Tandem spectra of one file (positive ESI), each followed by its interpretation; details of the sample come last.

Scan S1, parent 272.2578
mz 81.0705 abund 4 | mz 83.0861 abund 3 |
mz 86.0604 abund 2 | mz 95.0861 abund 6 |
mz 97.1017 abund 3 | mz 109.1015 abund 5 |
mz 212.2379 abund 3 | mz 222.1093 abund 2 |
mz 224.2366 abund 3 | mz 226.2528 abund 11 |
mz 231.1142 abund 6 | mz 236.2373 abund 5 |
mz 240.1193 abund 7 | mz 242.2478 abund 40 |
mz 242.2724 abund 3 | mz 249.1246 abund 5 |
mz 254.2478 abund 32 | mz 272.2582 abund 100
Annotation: Tentatively 3-dehydrohexadecasphinganine, CCCCCCCCCCCCCC(=O)C(N)CO or a related isomer (C16H33NO2, [M+H]+). (p = 0.54). Elutes at 5.1 min.
Structure candidates for C16H33NO2 [M+H]+, most likely first: 3-dehydrohexadecasphinganine, CCCCCCCCCCCCCC(=O)C(N)CO: 0.54; other: 0.46
Annotated peaks: 272.2582 C16H34NO2+ (precursor); 254.2478 C16H32NO+ (H2O lost); 242.2478 C15H32NO+ (CH2O lost); 236.2373 C16H30N+ (2 H2O lost); 226.2528 C15H32N+ (CH2O2 lost); 224.2366 C15H30N+ (CH4O2 lost); 212.2379 C14H30N+ (C2H4O2 lost); 109.1015 C8H13+ (C8H21NO2 lost); 97.1017 C7H13+ (C9H21NO2 lost); 95.0861 C7H11+ (C9H23NO2 lost); 86.0604 C4H8NO+ (C12H26O lost); 83.0861 C6H11+ (C10H23NO2 lost); 81.0705 C6H9+ (C10H25NO2 lost)

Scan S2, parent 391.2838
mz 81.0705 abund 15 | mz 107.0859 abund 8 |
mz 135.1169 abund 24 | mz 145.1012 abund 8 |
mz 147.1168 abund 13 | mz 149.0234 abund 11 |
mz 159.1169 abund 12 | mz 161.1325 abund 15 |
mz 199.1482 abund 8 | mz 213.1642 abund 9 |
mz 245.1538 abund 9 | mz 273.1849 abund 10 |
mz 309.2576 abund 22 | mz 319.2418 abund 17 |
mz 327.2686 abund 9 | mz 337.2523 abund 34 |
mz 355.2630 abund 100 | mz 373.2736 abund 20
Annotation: Likely formula C24H38O4 ([M+H]+, ion C24H39O4+). Likely class: Steroids and steroid derivatives. (p = 0.80). Elutes at 4.7 min.
Structure candidates for C24H38O4 [M+H]+, most likely first: 3alpha,12beta-Dihydroxy-5beta-chol-9(11)-en-24-oic Acid, CC(CCC(=O)O)C1CCC2C3CCC4CC(O)CCC4(C)C3=CC(O)C12C: 0.15; 3beta-Hydroxy-11-oxo-5beta-cholan-24-oic Acid, CC(CCC(=O)O)C1CCC2C3CCC4CC(O)CCC4(C)C3C(=O)CC12C: 0.08; 3alpha,7beta-Dihydroxy-5beta-chol-22-en-24-oic Acid, CC(C=CC(=O)O)C1CCC2C3C(O)CC4CC(O)CCC4(C)C3CCC12C: 0.06; 7beta-Hydroxy-12-oxo-5beta-cholan-24-oic Acid, CC(CCC(=O)O)C1CCC2C3C(O)CC4CCCCC4(C)C3CC(=O)C12C: 0.05; 3beta,6beta-Dihydroxychol-4-en-24-oic Acid, CC(CCC(=O)O)C1CCC2C3CC(O)C4=CC(O)CCC4(C)C3CCC12C: 0.04; other: 0.62
Annotated peaks: 373.2736 C24H37O3+ (H2O lost); 355.2630 C24H35O2+ (2 H2O lost); 337.2523 C24H33O+ (3 H2O lost); 327.2686 C23H35O+ (CH2O2 + H2O lost); 319.2418 C24H31+ (H8O4 lost); 309.2576 C23H33+ (CH6O4 lost); 273.1849 C18H25O2+ (C6H14O2 lost); 245.1538 C16H21O2+ (C8H18O2 lost); 213.1642 C16H21+ (C8H18O4 lost); 199.1482 C15H19+ (C9H20O4 lost); 161.1325 C12H17+; 159.1169 C12H15+; 149.0234 C8H5O3+; 147.1168 C11H15+; 145.1012 C11H13+; 135.1169 C10H15+; 107.0859 C8H11+; 81.0705 C6H9+

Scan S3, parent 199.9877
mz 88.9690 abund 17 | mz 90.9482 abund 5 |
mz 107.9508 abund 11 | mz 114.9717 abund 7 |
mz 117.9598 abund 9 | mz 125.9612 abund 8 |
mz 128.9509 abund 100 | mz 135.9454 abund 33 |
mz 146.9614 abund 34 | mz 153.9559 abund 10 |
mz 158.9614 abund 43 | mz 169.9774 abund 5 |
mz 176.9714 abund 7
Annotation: Likely inorganic or metal-containing ion. (p = 0.80). Elutes at 5.1 min.

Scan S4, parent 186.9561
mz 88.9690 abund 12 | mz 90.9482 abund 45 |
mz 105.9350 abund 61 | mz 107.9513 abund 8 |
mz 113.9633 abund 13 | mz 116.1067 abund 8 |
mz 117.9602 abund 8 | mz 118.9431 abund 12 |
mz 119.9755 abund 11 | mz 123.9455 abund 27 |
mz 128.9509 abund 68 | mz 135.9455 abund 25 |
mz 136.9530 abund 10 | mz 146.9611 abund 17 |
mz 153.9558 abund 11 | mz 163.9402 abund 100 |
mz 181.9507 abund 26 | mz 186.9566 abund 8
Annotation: Likely inorganic or metal-containing ion. (p = 0.80). Elutes at 5.2 min.

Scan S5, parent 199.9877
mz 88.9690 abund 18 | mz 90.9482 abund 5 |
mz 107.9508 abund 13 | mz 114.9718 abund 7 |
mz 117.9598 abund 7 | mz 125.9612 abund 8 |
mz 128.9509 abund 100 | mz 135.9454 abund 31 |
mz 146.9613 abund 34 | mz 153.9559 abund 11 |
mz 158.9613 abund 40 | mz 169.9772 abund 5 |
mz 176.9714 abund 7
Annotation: Likely inorganic or metal-containing ion. (p = 0.80). Elutes at 4.8 min.

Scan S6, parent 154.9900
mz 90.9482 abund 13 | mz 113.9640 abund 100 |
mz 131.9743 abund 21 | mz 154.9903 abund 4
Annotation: Probably not a sample metabolite as such: iron adduct ion, FeC4H7N2O+. This scan alone may not settle the call. (p = 0.90). Elutes at 5.1 min.

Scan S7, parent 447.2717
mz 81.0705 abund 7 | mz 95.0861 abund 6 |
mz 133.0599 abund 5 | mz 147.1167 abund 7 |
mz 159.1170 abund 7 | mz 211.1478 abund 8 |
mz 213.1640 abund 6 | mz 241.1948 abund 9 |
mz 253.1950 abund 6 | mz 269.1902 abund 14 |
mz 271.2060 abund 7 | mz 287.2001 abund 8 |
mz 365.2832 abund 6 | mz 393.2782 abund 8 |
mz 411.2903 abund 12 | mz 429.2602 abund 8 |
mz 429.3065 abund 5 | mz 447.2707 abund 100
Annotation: Likely formula C24H40O6 ([M+Na]+, ion C24H40NaO6+). Likely class: Steroids and steroid derivatives. This ion alone may not settle the call. (p = 0.89). Elutes at 4.7 min.
Annotated peaks: 447.2707 C24H40NaO6+ (precursor); 429.2602 C24H38NaO5+ (H2O lost); 287.2001 C19H27O2+ (C5H13NaO4 lost); 271.2060 C19H27O+ (C5H13NaO5 lost); 241.1948 C18H25+; 213.1640 C16H21+; 211.1478 C16H19+; 159.1170 C12H15+; 147.1167 C11H15+; 95.0861 C7H11+; 81.0705 C6H9+

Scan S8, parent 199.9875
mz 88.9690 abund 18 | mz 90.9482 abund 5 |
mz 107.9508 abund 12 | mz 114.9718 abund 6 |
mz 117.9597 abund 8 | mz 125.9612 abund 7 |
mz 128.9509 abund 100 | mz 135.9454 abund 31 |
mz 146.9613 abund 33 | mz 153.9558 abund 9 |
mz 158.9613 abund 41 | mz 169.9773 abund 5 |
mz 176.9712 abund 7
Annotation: Likely inorganic or metal-containing ion. (p = 0.80). Elutes at 5.0 min.

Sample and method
Source: Mus musculus
Acquired on: Q Exactive
Preparation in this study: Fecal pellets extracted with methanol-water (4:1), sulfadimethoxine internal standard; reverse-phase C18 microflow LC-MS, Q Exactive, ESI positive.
Run details: method: C18 reverse phase, ESI positive, Q Exactive, microflow; material: feces; extract: methanol-water (4:1); health: healthy; time: day 54; treatment: normal diet (control)
Dataset: 09182020 Mouse diet study microflow
